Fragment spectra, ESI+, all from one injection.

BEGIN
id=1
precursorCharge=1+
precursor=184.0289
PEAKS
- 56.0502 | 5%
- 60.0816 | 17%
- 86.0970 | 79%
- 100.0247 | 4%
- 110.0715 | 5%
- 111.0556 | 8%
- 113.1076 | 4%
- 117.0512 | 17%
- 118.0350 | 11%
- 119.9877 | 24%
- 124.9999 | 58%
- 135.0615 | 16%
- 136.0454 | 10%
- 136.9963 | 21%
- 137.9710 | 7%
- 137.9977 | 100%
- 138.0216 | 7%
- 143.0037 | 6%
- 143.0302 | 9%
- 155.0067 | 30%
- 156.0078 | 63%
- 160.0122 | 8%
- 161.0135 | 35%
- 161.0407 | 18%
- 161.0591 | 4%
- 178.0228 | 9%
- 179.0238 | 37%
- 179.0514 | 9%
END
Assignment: Reads as iron adduct ion (FeC6H12N2O+). This scan alone may not settle the call. The spectrum may be mixed. Observed at 812 s. CE 35.

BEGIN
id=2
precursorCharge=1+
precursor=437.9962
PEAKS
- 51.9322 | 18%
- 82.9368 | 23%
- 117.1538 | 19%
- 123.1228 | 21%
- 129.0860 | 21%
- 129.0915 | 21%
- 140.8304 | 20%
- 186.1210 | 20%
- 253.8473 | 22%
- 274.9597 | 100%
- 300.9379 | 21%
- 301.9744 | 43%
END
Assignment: Reads as inorganic or metal-containing ion. Observed at 813 s. CE 35.

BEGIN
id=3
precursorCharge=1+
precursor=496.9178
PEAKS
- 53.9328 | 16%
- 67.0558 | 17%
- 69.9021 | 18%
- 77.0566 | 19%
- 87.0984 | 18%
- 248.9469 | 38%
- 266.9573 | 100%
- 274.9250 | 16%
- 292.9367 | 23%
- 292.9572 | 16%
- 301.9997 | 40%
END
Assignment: Reads as inorganic or metal-containing ion. Observed at 813 s. CE 35.

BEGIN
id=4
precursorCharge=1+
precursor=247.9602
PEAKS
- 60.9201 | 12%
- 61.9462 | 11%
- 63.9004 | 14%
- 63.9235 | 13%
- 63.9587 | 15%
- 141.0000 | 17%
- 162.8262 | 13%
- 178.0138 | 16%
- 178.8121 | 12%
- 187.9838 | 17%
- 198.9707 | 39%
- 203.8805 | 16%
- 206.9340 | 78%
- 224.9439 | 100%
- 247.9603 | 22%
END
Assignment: Reads as inorganic or metal-containing ion. Observed at 816 s. CE 35.

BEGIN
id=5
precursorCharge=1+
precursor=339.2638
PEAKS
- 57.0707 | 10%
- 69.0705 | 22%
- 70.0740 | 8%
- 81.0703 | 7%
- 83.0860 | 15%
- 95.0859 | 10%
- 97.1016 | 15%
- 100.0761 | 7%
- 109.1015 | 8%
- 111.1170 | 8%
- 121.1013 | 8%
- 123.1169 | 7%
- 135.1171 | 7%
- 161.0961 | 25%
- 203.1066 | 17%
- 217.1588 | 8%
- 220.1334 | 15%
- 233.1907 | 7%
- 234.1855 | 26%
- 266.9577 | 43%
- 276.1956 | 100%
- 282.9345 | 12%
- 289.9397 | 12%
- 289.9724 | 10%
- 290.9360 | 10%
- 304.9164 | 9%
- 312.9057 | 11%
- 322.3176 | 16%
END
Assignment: Best ion formula, uncertain: C19H35N2O3+. Observed at 816 s. CE 35.
Fragment ions: 57.0707 C4H9+; 69.0705 C5H9+; 81.0703 C6H9+; 83.0860 C6H11+; 95.0859 C7H11+; 97.1016 C7H13+; 100.0761 C5H10NO+; 109.1015 C8H13+; 111.1170 C8H15+; 121.1013 C9H13+; 123.1169 C9H15+; 135.1171 C10H15+; 161.0961 C11H13O+; 233.1907 C16H25O+; 234.1855 C15H24NO+; 276.1956 C17H26NO2+

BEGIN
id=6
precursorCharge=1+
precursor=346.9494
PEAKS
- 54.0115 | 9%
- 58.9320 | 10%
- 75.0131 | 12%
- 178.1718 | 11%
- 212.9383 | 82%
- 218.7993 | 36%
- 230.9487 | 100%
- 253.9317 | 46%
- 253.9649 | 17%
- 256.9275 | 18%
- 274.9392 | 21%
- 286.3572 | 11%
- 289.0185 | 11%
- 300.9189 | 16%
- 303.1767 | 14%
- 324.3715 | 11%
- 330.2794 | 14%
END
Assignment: Reads as inorganic or metal-containing ion. Observed at 817 s. CE 35.

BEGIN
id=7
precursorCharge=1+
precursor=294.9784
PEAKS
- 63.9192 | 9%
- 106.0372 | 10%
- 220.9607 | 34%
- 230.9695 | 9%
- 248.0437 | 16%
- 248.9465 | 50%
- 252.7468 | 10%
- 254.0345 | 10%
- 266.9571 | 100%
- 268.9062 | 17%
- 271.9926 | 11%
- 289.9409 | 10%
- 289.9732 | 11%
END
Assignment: Reads as inorganic or metal-containing ion. Observed at 821 s. CE 35.

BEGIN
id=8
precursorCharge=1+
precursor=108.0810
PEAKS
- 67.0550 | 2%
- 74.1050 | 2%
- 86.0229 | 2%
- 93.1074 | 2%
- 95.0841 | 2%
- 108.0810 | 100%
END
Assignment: Best ion formula, uncertain: C7H10N+. Observed at 822 s. CE 35.

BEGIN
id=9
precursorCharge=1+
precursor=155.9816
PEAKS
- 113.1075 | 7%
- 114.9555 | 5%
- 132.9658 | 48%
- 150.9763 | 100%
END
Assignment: Reads as inorganic or metal-containing ion. Observed at 823 s. CE 35.

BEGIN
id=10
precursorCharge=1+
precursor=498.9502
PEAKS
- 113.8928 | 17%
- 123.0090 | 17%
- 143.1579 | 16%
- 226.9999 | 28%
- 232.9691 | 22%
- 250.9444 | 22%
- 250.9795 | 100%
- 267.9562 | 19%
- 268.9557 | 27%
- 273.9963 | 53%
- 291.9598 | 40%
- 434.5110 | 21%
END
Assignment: Reads as inorganic or metal-containing ion. Observed at 824 s. CE 35.

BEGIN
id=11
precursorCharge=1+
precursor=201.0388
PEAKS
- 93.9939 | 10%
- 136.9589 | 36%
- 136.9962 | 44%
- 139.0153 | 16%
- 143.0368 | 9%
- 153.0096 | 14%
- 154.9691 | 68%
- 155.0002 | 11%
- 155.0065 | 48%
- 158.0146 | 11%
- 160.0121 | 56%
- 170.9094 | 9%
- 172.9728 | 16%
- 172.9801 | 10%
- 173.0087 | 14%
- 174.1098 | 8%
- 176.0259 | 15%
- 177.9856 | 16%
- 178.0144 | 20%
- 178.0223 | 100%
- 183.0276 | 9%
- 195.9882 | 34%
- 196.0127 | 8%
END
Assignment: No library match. No formula scored well. Neutral losses: C2H4 to 173.0087. Low-mass fragments fit 173.0087 C6H5O6+. Observed at 825 s. CE 35.

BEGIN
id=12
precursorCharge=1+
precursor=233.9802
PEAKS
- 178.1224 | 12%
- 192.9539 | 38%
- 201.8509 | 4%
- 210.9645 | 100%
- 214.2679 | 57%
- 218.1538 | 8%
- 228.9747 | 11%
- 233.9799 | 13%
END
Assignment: Reads as inorganic or metal-containing ion. Observed at 825 s. CE 35.

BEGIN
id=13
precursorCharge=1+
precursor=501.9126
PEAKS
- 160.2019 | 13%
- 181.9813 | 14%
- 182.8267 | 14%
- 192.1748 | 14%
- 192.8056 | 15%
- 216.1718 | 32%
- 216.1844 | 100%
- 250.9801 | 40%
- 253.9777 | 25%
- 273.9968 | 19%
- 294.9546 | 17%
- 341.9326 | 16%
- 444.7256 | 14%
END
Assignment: Reads as inorganic or metal-containing ion. This scan alone may not settle the call. Observed at 825 s. CE 35.

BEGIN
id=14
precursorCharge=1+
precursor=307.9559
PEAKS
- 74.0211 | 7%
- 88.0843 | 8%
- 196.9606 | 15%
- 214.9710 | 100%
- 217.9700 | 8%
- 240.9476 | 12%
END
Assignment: Reads as inorganic or metal-containing ion. Observed at 826 s. CE 35.

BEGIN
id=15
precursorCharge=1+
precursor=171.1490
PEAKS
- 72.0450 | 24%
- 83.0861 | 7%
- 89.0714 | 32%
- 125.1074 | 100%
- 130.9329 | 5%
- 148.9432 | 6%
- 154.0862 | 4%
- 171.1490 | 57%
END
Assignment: C9H19N2O+; most likely C9H18N2O as [M+H]+. No structure assigned. The spectrum may be mixed. Observed at 827 s. CE 35.
Fragment ions: 72.0450 C3H6NO+; 83.0861 C6H11+; 89.0714 C3H9N2O+; 125.1074 C7H13N2+; 171.1490 C9H19N2O+ (precursor)

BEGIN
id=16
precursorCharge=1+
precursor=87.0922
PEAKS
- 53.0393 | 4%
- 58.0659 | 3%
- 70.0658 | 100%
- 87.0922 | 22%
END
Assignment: C4H11N2+; most likely C4H10N2 as [M+H]+. No structure assigned. Observed at 827 s. CE 35.
Fragment ions: 70.0658 C4H8N+; 87.0922 C4H11N2+ (precursor)

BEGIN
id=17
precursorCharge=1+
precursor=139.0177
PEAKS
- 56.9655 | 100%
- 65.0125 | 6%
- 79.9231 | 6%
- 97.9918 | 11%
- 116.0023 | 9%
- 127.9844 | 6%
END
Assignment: Reads as inorganic or metal-containing ion. This scan alone may not settle the call. Observed at 829 s. CE 35.

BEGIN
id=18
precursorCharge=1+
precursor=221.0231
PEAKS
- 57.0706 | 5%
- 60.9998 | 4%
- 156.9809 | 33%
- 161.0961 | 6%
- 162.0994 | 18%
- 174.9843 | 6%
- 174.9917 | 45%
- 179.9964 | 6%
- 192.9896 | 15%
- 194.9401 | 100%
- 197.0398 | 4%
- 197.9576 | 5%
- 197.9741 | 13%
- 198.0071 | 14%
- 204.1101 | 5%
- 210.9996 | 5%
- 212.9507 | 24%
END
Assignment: Reads as inorganic or metal-containing ion. Observed at 831 s. CE 35.

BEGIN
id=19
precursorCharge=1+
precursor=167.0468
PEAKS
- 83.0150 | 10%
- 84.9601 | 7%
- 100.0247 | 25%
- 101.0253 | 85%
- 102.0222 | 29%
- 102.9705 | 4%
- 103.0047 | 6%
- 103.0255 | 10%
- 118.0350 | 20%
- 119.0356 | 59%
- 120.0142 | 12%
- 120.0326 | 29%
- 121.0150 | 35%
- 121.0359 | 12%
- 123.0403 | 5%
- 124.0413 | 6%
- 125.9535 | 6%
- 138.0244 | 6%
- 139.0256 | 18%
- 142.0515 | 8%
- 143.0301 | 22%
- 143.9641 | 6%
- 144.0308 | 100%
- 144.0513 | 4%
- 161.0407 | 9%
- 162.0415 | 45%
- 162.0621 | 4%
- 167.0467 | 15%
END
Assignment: Best ion formula, uncertain: C5H12O4P+. Another ion of the same compound would help confirm this. Some main peaks are unassigned, so the spectrum may be mixed. The spectrum may be mixed. Observed at 832 s. CE 35.

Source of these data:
MS platform: Q Exactive
Method: HILIC positive mode DDA
Run type: pooled QC
Run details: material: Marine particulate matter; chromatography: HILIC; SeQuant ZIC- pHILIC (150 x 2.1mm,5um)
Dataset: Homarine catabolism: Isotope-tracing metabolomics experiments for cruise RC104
